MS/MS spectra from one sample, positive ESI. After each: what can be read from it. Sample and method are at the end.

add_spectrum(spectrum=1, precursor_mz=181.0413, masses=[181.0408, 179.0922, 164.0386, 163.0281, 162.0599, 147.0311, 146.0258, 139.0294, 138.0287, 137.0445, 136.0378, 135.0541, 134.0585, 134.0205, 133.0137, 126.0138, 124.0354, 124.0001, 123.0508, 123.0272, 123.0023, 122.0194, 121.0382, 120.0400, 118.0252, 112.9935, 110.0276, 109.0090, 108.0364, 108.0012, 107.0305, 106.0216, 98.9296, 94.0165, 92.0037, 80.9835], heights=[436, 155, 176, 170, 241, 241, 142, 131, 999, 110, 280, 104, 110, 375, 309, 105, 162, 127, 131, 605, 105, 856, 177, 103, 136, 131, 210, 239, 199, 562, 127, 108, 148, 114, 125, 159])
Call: Formula: undetermined. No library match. Elutes at 0.7 min.

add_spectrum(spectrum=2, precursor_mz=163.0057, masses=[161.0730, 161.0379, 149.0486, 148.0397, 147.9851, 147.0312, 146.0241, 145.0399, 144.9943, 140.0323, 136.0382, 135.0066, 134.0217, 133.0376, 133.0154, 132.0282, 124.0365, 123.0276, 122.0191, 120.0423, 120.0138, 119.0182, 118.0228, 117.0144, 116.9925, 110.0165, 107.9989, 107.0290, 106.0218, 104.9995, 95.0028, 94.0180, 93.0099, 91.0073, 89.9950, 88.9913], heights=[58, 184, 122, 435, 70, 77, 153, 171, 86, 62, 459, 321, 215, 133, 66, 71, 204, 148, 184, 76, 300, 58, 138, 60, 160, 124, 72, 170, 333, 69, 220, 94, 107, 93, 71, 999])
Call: Likely metal adduct ion. (p = 0.54). Elutes at 1.2 min.

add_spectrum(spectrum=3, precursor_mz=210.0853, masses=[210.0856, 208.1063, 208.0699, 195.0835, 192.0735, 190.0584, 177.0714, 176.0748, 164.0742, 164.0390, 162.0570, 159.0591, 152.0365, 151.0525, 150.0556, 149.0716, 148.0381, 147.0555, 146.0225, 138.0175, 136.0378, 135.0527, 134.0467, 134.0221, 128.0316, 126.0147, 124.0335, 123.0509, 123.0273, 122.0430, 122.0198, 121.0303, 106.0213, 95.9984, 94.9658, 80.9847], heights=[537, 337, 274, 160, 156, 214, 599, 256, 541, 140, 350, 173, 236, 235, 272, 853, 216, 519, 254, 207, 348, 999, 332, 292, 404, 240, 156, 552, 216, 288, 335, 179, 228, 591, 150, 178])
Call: Losses from the precursor: H2O to 192.0735, C2H5NO2 to 135.0527. Formula: undetermined. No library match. Elutes at 1.1 min.

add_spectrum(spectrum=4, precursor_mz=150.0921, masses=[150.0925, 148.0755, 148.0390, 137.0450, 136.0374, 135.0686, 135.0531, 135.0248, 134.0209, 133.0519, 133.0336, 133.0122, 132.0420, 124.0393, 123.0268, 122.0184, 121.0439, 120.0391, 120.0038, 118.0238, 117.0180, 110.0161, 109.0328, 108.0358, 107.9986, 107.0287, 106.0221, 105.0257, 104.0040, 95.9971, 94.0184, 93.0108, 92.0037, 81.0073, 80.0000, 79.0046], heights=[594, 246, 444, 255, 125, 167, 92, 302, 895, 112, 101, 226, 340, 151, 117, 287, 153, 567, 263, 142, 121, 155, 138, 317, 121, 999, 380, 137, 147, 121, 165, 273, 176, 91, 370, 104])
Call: Best ion formula, uncertain: C9H12NO+. This scan alone may not settle the call. Some main peaks are unassigned, so the spectrum may be mixed. Elutes at 1.3 min.

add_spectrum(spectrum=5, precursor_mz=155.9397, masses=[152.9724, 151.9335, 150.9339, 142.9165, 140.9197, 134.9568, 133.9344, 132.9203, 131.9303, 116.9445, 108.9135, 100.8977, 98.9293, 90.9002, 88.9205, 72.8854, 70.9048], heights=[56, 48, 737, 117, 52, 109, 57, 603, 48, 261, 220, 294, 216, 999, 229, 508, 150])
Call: Likely inorganic or metal-containing ion. (p = 0.80). Elutes at 0.0 min.

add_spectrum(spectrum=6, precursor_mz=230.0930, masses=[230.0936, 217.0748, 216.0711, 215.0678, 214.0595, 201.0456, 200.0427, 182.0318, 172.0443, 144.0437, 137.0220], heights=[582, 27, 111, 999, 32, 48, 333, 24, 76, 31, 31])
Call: Best ion formula, uncertain: C12H12N3O2+. (p = 0.66). Elutes at 0.7 min.
Assigned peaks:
- 215.0678 C11H9N3O2+•
- 230.0936 C12H12N3O2+ precursor

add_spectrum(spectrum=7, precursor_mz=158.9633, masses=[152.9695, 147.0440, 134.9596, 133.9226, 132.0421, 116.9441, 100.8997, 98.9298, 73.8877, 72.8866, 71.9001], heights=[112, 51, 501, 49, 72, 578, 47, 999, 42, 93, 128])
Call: Likely inorganic or metal-containing ion. (p = 0.80). Elutes at 0.2 min.

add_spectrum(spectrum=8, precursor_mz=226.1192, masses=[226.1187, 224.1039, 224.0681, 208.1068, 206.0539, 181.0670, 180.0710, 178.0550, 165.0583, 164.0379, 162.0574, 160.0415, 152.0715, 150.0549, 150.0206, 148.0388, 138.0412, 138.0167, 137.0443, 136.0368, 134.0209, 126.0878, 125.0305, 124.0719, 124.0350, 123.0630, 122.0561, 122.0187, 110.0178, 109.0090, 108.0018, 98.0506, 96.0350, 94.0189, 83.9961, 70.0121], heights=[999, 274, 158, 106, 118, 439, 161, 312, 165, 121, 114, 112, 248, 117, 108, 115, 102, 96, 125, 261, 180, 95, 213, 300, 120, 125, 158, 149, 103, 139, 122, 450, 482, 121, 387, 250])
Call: Best ion formula, uncertain: C10H16N3O3+. Some main peaks are unassigned, so the spectrum may be mixed. Elutes at 0.6 min.

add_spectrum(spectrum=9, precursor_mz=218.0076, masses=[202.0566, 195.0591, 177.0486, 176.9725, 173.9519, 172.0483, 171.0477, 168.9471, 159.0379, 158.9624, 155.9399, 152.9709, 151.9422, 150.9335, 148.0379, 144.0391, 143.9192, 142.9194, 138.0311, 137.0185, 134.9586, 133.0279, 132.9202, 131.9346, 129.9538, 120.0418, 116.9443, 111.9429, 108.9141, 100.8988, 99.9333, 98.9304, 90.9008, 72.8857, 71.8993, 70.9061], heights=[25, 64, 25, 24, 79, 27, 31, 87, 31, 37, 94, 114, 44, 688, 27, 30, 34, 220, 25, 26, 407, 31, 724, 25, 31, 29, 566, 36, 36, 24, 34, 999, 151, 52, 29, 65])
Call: Likely inorganic or metal-containing ion. (p = 0.80). Elutes at 0.2 min.

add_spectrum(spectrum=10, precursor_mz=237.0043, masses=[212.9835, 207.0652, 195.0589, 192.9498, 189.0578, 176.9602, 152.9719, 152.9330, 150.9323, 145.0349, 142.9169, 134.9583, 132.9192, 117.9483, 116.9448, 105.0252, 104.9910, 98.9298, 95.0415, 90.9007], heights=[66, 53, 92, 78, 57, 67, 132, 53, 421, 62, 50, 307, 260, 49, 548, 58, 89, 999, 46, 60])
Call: Likely inorganic or metal-containing ion. (p = 0.80). Elutes at 0.2 min.

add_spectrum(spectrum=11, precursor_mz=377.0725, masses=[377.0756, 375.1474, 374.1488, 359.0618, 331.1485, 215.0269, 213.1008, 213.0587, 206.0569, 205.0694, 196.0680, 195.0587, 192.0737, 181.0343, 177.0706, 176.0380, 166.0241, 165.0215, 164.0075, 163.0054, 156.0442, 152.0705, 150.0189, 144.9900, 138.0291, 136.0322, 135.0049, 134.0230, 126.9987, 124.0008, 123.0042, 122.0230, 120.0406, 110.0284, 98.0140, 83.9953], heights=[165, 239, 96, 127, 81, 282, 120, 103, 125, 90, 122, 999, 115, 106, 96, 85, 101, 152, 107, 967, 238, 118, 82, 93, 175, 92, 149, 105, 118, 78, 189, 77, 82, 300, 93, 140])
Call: Losses from the precursor: H2O to 359.0618. Low-mass fragments fit 166.0241 C6H4N3O3+, 138.0291 C5H4N3O2+. Formula: undetermined. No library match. Elutes at 0.9 min.

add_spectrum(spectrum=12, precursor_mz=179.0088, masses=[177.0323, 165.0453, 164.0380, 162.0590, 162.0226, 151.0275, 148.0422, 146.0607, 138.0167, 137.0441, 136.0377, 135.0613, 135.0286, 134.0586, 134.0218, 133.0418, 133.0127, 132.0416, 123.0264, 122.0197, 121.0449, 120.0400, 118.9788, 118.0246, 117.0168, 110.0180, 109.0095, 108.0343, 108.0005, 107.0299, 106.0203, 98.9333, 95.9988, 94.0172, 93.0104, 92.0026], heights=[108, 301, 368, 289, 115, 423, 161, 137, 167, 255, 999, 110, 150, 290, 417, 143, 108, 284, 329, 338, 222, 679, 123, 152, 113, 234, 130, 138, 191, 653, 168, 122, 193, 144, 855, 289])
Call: Likely inorganic or metal-containing ion. This scan alone may not settle the call. (p = 0.78). Elutes at 0.4 min.

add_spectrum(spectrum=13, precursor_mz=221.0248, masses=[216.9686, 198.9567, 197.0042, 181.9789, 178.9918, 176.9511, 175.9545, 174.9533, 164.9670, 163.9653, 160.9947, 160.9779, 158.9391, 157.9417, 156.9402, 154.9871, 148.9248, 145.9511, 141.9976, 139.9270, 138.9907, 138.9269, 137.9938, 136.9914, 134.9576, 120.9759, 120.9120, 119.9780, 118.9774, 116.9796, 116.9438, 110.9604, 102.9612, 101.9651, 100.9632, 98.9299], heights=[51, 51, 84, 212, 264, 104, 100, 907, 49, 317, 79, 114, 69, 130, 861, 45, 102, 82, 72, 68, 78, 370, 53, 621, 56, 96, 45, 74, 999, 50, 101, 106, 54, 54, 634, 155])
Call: Likely inorganic or metal-containing ion. (p = 0.80). Elutes at 0.2 min.

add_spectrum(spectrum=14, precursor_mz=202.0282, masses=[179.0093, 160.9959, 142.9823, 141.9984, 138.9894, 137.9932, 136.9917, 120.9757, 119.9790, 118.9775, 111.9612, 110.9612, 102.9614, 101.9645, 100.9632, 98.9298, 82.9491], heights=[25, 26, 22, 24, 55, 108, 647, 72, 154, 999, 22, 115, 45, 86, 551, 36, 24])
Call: Likely inorganic or metal-containing ion. (p = 0.80). Elutes at 0.2 min.

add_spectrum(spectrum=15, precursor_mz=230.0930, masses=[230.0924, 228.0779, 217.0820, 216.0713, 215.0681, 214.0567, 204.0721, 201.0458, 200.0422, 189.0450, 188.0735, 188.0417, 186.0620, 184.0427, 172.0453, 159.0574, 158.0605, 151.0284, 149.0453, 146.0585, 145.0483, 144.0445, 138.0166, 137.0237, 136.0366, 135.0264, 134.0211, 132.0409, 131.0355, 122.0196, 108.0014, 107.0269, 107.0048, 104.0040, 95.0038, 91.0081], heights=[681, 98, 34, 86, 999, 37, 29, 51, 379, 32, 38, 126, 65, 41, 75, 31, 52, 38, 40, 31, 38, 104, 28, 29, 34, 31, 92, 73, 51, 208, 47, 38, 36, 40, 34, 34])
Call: Best ion formula, uncertain: C12H12N3O2+. (p = 0.57). Elutes at 1.4 min.
Assigned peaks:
- 144.0445 C9H6NO+
- 158.0605 C10H8NO+
- 215.0681 C11H9N3O2+•
- 230.0924 C12H12N3O2+ precursor

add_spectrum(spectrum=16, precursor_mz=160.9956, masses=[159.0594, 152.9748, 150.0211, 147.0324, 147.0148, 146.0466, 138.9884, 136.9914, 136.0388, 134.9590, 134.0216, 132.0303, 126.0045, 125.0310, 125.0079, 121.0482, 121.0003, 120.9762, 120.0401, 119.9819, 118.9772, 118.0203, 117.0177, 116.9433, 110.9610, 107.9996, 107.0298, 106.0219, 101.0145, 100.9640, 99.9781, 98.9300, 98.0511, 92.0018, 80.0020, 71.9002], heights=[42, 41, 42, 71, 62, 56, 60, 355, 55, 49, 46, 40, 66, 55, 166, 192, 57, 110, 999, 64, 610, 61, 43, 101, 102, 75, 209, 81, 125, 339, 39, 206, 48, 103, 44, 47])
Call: Likely inorganic or metal-containing ion. This scan alone may not settle the call. (p = 0.62). Elutes at 0.4 min.

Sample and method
Organism: Pseudomonas fluorescens
MS platform: impact HD
Preparation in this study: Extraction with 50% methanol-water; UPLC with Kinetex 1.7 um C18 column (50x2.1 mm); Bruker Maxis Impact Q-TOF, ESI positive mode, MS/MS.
Extract: 50% methanol in water
Time: day 4
Material: ground coffee culture extract
Project: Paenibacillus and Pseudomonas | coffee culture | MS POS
